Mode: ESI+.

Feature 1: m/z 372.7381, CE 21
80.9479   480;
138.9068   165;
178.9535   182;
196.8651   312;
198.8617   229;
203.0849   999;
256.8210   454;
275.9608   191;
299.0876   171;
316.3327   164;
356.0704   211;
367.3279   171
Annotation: Reads as inorganic or metal-containing ion. This scan alone may not settle the call. Elutes at 110 s.

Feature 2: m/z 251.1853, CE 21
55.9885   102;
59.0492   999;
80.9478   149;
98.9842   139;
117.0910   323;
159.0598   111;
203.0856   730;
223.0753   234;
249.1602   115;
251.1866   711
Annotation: C12H27O5+; most likely C12H26O5 as [M+H]+. No structure assigned. Elutes at 110 s.

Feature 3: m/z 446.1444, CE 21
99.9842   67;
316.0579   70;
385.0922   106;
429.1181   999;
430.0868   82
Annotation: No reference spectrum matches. Tentative formulas, best first: C22H24NO9+ 0.87. Top candidate: [M+NH4]+ of C22H20O9. Under C22H24NO9+: fragment formulas: 429.1181 C22H21O9+, 385.0922 C20H17O8+. Losses from the precursor: NH3 to 429.1181. Elutes at 111 s.

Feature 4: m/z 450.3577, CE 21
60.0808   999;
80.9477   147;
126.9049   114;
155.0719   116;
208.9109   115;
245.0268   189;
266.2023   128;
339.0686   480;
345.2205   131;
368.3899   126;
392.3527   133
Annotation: Best ion formula, uncertain: C27H48NO4+. This scan alone may not settle the call. Elutes at 111 s.

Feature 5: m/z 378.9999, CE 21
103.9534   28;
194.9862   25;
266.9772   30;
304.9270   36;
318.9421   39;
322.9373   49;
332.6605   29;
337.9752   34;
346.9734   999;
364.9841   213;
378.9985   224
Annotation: Reads as inorganic or metal-containing ion. Elutes at 111 s.

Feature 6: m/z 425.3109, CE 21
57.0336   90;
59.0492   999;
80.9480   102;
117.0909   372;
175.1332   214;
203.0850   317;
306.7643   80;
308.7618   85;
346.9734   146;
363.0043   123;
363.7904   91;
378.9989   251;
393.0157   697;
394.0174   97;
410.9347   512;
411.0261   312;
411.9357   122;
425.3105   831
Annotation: Likely PPG (7), CC(O)COC(C)COC(C)COC(C)COC(C)COC(C)COC(C)CO (C21H44O8, [M+H]+). The spectrum may be mixed. Elutes at 111 s.

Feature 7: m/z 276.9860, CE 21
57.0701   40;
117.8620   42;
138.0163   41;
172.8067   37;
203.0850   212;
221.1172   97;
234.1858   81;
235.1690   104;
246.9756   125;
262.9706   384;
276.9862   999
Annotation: Reads as metal adduct ion. Elutes at 112 s.

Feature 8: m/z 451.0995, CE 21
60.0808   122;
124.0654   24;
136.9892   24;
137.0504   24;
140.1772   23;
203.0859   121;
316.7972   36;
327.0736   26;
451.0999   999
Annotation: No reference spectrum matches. No formula scored well. Elutes at 112 s.

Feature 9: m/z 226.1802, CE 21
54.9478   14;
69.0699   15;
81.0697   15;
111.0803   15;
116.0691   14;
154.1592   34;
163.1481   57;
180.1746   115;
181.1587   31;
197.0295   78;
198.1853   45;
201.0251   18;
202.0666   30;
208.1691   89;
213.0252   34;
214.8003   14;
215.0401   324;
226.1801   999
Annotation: Best ion formula, uncertain: C13H24NO2+. This spectrum alone may not be enough to confirm it. Elutes at 112 s.

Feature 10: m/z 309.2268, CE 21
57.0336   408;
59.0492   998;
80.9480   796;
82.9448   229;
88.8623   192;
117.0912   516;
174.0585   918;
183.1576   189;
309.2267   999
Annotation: C15H33O6+; most likely C15H32O6 as [M+H]+. No structure assigned. Elutes at 112 s.

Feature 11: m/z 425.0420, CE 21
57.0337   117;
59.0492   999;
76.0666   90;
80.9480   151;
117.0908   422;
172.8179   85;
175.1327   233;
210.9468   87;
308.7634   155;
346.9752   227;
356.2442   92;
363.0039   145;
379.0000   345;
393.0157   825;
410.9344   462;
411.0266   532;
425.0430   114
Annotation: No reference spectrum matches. No formula scored well. Losses from the precursor: CH4O to 393.0157, C2H6O to 379.0000. The spectrum may be mixed. Elutes at 113 s.

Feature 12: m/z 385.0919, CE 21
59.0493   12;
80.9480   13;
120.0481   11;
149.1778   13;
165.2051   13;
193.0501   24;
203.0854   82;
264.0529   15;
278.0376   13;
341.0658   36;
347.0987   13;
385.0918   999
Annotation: Tentatively O=C1OCCOC(=O)c2ccc(cc2)C(=O)OCCOC(=O)c2ccc1cc2 (C20H16O8, [M+H]+). This scan alone may not settle the call. Elutes at 113 s.
Structure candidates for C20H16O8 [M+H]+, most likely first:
- O=C1OCCOC(=O)c2ccc(cc2)C(=O)OCCOC(=O)c2ccc1cc2 (0.57)
- O=C1OCCOC(=O)c2cccc(c2)C(=O)OCCOC(=O)c2cccc1c2 (0.03)
- not listed (0.40)
Peak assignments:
- 59.0493 = C3H7O+
- 193.0501 = C10H9O4+
- 203.0854 = C16H11+
- 341.0658 = C18H13O7+ loss of C2H4O
- 385.0918 = C20H17O8+ precursor

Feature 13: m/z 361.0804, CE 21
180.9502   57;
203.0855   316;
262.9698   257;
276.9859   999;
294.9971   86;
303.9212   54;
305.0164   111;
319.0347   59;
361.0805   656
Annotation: Reads as metal adduct ion. Elutes at 113 s.

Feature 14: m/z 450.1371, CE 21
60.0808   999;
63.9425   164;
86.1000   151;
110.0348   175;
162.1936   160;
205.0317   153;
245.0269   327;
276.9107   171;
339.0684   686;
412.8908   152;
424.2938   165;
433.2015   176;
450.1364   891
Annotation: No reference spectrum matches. Tentative formulas, best first: C25H24NO5S+ 0.27. The spectrum may be mixed. Elutes at 113 s.

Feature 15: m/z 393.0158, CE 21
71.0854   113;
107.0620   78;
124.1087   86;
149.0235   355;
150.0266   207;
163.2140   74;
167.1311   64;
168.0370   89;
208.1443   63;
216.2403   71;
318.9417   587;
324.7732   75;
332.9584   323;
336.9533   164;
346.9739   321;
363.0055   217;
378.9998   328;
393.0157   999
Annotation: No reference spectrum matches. No formula scored well. Losses from the precursor: CH2O to 363.0055, C2H6O to 346.9739, C4H8 to 336.9533. Elutes at 113 s.

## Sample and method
Sample origin: Homo sapiens; human cytomegalovirus
Acquired on: Thermo Orbitrap Exploris 240
Preparation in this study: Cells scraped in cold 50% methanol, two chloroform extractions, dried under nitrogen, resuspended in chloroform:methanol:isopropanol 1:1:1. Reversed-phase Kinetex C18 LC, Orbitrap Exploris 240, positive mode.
Material: cultured primary fibroblast cells
Time: 72 hours post infection
Treatment: HCMV infection with vehicle (water)
Strain: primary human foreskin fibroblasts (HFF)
Method: positive mode, reversed phase C18
Project: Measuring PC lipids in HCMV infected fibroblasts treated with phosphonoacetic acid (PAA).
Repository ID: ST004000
